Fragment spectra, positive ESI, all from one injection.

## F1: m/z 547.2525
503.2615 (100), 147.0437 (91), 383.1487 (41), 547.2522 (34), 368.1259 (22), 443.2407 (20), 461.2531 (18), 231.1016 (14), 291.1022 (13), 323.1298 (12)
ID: Likely formula C27H40O10 ([M+Na]+, ion C27H40NaO10+). Estimated probability 0.87. Retention 12.1 min.
Peaks: 547.2522 C27H40NaO10+ (precursor); 461.2531 C26H37O7+; 443.2407 C26H35O6+; 323.1298 C11H24NaO9+; 231.1016 C14H15O3+; 147.0437 C9H7O2+

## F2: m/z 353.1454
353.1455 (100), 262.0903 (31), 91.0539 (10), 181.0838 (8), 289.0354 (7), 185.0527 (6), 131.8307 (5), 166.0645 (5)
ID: The ion is C25H22P+. Retention 12.0 min.

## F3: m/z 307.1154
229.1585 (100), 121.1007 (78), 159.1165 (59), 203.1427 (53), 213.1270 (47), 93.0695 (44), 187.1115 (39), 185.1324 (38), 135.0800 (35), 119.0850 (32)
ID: Likely formula C14H20O6 ([M+Na]+, ion C14H20NaO6+). This ion alone may not settle the call. Estimated probability 0.72. Retention 10.9 min.
Peaks: 187.1115 C13H15O+; 159.1165 C12H15+; 135.0800 C9H11O+; 121.1007 C9H13+; 119.0850 C9H11+; 93.0695 C7H9+

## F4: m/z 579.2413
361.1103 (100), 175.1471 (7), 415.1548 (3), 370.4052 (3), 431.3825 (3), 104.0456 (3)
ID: Ranked ion formulas (unconfirmed): C27H40NaO12+, score 0.55. If right, neutral C27H40O12, [M+Na]+. If C27H40NaO12+: main product ions: 361.1103 C13H22NaO10+, 175.1471 C13H19+. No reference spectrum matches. Retention 12.4 min.

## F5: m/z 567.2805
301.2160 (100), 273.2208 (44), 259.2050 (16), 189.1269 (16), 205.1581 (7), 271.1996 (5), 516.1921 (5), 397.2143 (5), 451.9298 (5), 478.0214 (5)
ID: Tentative composition C29H43O11+. Estimated probability 0.70. Retention 12.6 min.
Peaks: 301.2160 C20H29O2+; 273.2208 C19H29O+; 259.2050 C18H27O+; 205.1581 C14H21O+; 189.1269 C13H17O+

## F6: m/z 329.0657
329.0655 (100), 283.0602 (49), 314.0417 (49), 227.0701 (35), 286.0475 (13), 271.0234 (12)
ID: The ion is C17H13O7+. Estimated probability 0.99. Retention 11.2 min.
Peaks: 329.0655 C17H13O7+ (precursor); 314.0417 C16H10O7+•; 227.0701 C14H11O3+

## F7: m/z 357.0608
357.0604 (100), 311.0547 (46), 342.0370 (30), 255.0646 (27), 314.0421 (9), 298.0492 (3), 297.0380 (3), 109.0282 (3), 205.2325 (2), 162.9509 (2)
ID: Likely formula C18H12O8 ([M+H]+, ion C18H13O8+). Estimated probability 0.80. Retention 10.7 min.
Peaks: 357.0604 C18H13O8+ (precursor); 311.0547 C17H11O6+; 297.0380 C16H9O6+; 255.0646 C15H11O4+; 109.0282 C6H5O2+

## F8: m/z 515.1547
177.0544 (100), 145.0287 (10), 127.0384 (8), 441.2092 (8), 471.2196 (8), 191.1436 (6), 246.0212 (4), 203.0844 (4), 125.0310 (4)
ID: Likely formula C26H26O11 ([M+H]+, ion C26H27O11+). Estimated probability 0.71. Retention 10.1 min.
Peaks: 203.0844 C16H11+; 177.0544 C10H9O3+; 145.0287 C9H5O2+; 127.0384 C6H7O3+

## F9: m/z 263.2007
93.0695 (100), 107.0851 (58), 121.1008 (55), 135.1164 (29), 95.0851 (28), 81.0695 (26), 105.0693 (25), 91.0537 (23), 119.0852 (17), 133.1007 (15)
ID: Tentatively the lipid FA 17:3;O (C17H28O3, [M+H-H2O]+). Estimated probability 0.54. Retention 12.7 min.
Peaks: 135.1164 C10H15+; 133.1007 C10H13+; 121.1008 C9H13+; 119.0852 C9H11+; 107.0851 C8H11+; 105.0693 C8H9+; 95.0851 C7H11+; 93.0695 C7H9+; 91.0537 C7H7+; 81.0695 C6H9+

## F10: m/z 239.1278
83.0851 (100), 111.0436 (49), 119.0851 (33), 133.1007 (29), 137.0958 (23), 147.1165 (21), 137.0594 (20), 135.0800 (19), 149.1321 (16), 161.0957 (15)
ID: Likely formula C13H18O4 ([M+H]+, ion C13H19O4+). Estimated probability 0.82. Retention 10.6 min.
Peaks: 161.0957 C11H13O+; 149.1321 C11H17+; 147.1165 C11H15+; 137.0958 C9H13O+; 137.0594 C8H9O2+; 135.0800 C9H11O+; 133.1007 C10H13+; 119.0851 C9H11+; 111.0436 C6H7O2+; 83.0851 C6H11+

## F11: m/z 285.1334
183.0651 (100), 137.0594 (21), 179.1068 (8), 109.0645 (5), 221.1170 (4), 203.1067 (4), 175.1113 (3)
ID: Likely formula C14H20O6 ([M+H]+, ion C14H21O6+). Estimated probability 0.77. Retention 10.9 min.
Peaks: 221.1170 C13H17O3+; 183.0651 C9H11O4+; 179.1068 C11H15O2+; 137.0594 C8H9O2+; 109.0645 C7H9O+

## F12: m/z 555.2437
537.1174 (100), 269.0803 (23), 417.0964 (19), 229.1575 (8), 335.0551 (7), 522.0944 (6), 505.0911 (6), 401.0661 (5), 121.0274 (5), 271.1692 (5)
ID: The ion is C27H39O12+. This ion alone may not settle the call. Much of the strong signal is not assigned to this ion. Retention 11.3 min.

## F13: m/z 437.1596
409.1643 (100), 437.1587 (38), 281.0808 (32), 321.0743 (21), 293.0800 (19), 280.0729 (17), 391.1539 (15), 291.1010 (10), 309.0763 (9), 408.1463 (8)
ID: Tentative composition C25H25O7+. Estimated probability 0.84. Retention 11.9 min.
Peaks: 437.1587 C25H25O7+ (precursor); 409.1643 C24H25O6+; 321.0743 C19H13O5+; 293.0800 C18H13O4+; 291.1010 C19H15O3+; 281.0808 C17H13O4+; 280.0729 C17H12O4+•

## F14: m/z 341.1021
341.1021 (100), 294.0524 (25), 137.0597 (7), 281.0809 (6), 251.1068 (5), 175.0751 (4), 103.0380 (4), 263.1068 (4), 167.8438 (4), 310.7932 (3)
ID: Likely formula C19H16O6 ([M+H]+, ion C19H17O6+). Retention 11.6 min.

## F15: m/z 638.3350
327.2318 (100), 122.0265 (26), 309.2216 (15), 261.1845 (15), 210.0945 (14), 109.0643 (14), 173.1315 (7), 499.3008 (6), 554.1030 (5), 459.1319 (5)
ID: By mass alone: 173.1315 C13H17+, 109.0643 C7H9O+. No formula scored well. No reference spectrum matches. Retention 10.6 min.

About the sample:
Organism or sample type: Sorghum bicolor
Acquired on: Orbitrap Fusion
Material: root
Method: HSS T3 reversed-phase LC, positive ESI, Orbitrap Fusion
Strain: accession PI56
Study: Sorghum Root Metabolomics
Tags: Sorghum, root, plant
